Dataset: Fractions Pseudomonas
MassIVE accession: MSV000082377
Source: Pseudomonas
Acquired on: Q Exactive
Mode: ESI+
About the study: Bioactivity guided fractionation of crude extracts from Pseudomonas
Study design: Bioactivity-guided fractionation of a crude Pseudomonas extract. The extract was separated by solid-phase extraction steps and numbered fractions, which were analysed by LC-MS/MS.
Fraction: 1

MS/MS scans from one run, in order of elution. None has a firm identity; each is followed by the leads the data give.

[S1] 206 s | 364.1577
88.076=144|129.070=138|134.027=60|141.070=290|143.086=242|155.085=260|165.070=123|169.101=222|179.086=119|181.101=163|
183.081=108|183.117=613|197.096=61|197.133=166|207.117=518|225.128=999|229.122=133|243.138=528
C19H26NO4S+; most likely C19H25NO4S as [M+H]+. No structure assigned. Class: Carboxylic acids and derivatives.
Peak assignments: 243.138 C16H19O2+ loss of C3H7NO2S; 229.122 C15H17O2+ loss of C4H9NO2S; 225.128 C16H17O+ loss of C3H9NO3S; 207.117 C16H15+ loss of C3H11NO4S; 197.133 C15H17+ loss of C4H9NO4S; 197.096 C14H13O+ loss of C5H13NO3S; 183.117 C14H15+ loss of C5H11NO4S; 183.081 C13H11O+ loss of C6H15NO3S; 181.101 C14H13+ loss of C5H13NO4S; 179.086 C14H11+ loss of C5H15NO4S; 169.101 C13H13+ loss of C6H13NO4S; 165.070 C13H9+ loss of C6H17NO4S; 155.085 C12H11+; 143.086 C11H11+; 141.070 C11H9+; 134.027 C4H8NO2S+; 129.070 C10H9+; 88.076 C4H10NO+

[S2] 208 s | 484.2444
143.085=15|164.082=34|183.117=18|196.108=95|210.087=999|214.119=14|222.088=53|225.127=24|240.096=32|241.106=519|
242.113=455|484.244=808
Candidate ion formulas, none certain: C26H34N3O6+ (95% of fragment height). Top candidate: [M+H]+ of C26H33N3O6. Assuming C26H34N3O6+: main product ions: 242.113 C10H16N3O4+, 222.088 C10H12N3O3+, 210.087 C9H12N3O3+, 196.108 C9H14N3O2+. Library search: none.

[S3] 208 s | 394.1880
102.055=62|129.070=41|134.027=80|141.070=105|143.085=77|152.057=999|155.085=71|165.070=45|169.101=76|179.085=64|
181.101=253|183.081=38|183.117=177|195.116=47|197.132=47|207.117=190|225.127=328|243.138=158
Small ions: 169.101 C13H13+, 155.085 C12H11+, 143.085 C11H11+, 141.070 C11H9+, 102.055 C4H8NO2+. No confident formula. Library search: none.

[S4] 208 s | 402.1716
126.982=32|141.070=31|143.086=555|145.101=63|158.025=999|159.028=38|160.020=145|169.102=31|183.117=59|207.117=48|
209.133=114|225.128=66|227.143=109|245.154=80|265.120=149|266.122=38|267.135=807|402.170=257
Small ions: 145.101 C11H13+, 143.086 C11H11+. No confident formula. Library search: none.

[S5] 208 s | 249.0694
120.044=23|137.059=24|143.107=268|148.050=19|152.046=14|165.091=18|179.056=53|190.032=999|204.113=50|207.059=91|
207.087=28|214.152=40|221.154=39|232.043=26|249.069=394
C12H13N2O2S+; most likely C12H12N2O2S as [M+H]+. No structure assigned.
Peak assignments: 249.069 precursor; 207.059 C10H11N2OS+ loss of C2H2O; 190.032 C10H8NOS+ loss of C2H5NO

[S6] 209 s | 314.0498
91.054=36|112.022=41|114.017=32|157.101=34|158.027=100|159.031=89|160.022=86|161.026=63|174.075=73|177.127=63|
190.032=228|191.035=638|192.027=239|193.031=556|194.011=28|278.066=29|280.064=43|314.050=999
Small ions: 91.054 C7H7+. No confident formula. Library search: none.

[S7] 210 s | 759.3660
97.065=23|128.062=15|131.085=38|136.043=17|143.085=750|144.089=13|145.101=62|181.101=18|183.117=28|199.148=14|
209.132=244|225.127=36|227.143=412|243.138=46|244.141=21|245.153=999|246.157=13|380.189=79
Small ions: 145.101 C11H13+, 143.085 C11H11+. No confident formula. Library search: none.

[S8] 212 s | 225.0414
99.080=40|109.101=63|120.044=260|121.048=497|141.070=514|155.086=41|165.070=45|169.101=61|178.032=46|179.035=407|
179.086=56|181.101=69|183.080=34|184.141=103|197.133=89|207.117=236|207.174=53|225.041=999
Best ion formula, uncertain: C10H10NO3S+. The selected precursor is its M+1 isotope peak.

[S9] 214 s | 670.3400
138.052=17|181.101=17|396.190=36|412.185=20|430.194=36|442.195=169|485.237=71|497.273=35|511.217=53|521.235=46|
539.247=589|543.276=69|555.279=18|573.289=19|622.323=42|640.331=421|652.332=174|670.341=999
Mass differences fit CH2O to 640.331. No confident formula. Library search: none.

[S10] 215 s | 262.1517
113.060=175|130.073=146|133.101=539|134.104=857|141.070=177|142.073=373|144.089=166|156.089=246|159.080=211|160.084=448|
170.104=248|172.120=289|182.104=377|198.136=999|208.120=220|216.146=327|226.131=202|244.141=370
Best ion formula, uncertain: C16H21O3+. The selected precursor is its M+1 isotope peak.

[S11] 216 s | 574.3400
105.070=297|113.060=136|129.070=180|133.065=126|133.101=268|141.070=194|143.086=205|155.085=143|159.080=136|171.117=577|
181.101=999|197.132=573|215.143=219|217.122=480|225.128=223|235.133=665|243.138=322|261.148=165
C32H48NO8+; most likely C32H44O8 as [M+NH4]+. No structure assigned.
Peak assignments: 261.148 C16H21O3+; 243.138 C16H19O2+; 235.133 C14H19O3+; 225.128 C16H17O+; 217.122 C14H17O2+; 215.143 C15H19O+; 197.132 C15H17+; 181.101 C14H13+; 171.117 C13H15+; 159.080 C11H11O+; 155.085 C12H11+; 143.086 C11H11+; 141.070 C11H9+; 133.101 C10H13+; 133.065 C9H9O+; 129.070 C10H9+; 113.060 C6H9O2+; 105.070 C8H9+

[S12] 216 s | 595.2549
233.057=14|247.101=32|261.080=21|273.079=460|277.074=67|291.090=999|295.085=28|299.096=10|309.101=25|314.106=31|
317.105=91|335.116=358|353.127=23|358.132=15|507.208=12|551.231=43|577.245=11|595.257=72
No confident formula. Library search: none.

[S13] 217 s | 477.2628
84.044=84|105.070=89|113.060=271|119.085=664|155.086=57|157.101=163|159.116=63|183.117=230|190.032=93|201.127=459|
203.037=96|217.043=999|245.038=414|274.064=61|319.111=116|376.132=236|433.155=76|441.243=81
Small ions: 159.116 C12H15+, 157.101 C12H13+, 155.086 C12H11+, 119.085 C9H11+, 113.060 C6H9O2+, 105.070 C8H9+, 84.044 C4H6NO+. No confident formula. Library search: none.

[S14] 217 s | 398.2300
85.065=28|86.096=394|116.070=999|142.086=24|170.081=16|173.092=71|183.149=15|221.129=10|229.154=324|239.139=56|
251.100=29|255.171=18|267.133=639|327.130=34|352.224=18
Best ion formula, uncertain: C19H32N3O6+. Another ion of the same compound would help confirm this.
Peak assignments: 267.133 C13H19N2O4+ loss of C6H13NO2; 239.139 C12H19N2O3+ loss of C7H13NO3; 229.154 C11H21N2O3+ loss of C8H11NO3; 173.092 C7H13N2O3+; 116.070 C5H10NO2+; 86.096 C5H12N+

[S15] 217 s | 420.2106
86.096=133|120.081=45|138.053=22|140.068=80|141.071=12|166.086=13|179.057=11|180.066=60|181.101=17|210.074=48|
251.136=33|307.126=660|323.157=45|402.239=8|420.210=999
Best ion formula, uncertain: C19H31N3NaO6+.
Candidates for C19H31N3O6 [M+Na]+, with the chance of each: 0.07 CC(C)CC1NC(=O)C2CCCN2C(=O)C(CO)NC(=O)C(C(C)C)OC1=O (in silico); 0.05 CC(C)CC1OC(=O)CNC(=O)C2CC(O)CN2C(=O)C(C(C)C)N(C)C1=O (in silico); 0.88 something else
Peak assignments: 420.210 precursor; 323.157 C14H24N2NaO5+ loss of C5H7NO; 307.126 C13H20N2NaO5+ loss of C6H11NO; 251.136 C11H20N2NaO3+ loss of C8H11NO3; 210.074 C8H13NNaO4+; 180.066 C9H10NO3+; 140.068 C5H11NNaO2+; 120.081 C8H10N+; 86.096 C5H12N+
